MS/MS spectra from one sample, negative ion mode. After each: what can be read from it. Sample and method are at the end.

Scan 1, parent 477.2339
57.0347 22 C3H5O-
59.0139 100 C2H3O2-
113.0608 25 C6H9O2-
315.8352 23
444.8783 20
Best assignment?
Tentative composition C22H37O11-. (p = 0.64) The spectrum may be mixed. Retention time: 14.9 min. Energy setting: 30.

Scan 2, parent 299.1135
59.0137 97 C2H3O2-
76.0208 37
87.0086 100 C3H3O3-
299.1146 46 precursor
Best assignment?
Tentative composition C14H19O7-. (p = 0.88) The spectrum may be mixed. Retention time: 14.9 min. Energy setting: 30.

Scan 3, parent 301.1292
58.0319 18
59.0139 100 C2H3O2-
87.0089 32 C3H3O3-
301.1284 36 precursor
What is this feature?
Tentative composition C14H21O7-. (p = 0.90) The spectrum may be mixed. Retention time: 14.9 min. Energy setting: 30.

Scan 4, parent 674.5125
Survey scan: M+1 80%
103.1265 8
192.1806 7
227.2016 100 C14H27O2-
228.2053 48
241.2177 60 C15H29O2-
438.3301 7
631.1552 8
Which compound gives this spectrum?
Tentative composition C37H73NO7P-. (p = 0.70). Retention time: 14.9 min. Energy setting: 30.

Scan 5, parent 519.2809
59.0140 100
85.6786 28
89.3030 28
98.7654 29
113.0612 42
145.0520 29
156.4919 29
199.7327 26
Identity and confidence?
Tentative composition C25H43O11-. Another ion of the same compound would help confirm this. The spectrum may be mixed. Retention time: 14.9 min. Energy setting: 30.

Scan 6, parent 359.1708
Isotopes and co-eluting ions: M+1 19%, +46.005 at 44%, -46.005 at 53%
57.0346 13 C3H5O-
59.0138 100 C2H3O2-
60.0020 11
60.9629 13
99.0457 14 C5H7O2-
100.1059 11
What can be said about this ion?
Tentative composition C17H27O8-. (p = 0.81). Retention time: 14.9 min. Energy setting: 30.

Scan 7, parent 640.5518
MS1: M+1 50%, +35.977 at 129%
254.7337 10
312.2981 12
580.5315 100 C36H70NO4- (loss of C2H4O2)
581.5287 11
632.0886 10
What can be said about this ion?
Probably Cer 36:1;O3, C36H71NO4, as [M+CH3COO]-. (p = 0.72). Retention time: 14.9 min. Energy setting: 30.

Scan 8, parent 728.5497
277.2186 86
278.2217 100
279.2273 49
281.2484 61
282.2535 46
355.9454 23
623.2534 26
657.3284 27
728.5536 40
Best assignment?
Tentative composition C41H77NO7P-. What was isolated is the M+2 isotope of that ion. Retention time: 14.9 min. Energy setting: 30.

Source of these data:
Instrument: Thermo Orbitrap ID-X Tribrid
Study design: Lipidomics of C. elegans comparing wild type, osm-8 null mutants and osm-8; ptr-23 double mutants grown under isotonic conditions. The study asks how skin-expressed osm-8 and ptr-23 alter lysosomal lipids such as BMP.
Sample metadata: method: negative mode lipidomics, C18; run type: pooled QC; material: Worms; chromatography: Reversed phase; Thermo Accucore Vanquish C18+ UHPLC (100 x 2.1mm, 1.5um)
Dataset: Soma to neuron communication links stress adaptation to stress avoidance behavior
